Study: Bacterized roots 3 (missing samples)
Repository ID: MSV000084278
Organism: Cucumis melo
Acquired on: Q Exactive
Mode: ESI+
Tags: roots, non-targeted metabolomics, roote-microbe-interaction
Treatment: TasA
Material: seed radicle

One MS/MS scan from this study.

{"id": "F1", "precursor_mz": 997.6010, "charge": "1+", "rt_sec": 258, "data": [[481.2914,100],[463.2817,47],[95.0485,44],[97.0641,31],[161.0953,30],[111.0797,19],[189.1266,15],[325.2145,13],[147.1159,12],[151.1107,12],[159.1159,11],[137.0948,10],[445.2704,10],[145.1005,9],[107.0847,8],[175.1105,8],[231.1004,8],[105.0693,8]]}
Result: Low-mass fragments fit 159.1159 C12H15+, 151.1107 C10H15O+, 147.1159 C11H15+, 145.1005 C11H13+, 111.0797 C7H11O+, 107.0847 C8H11+, 97.0641 C6H9O+, 95.0485 C6H7O+.
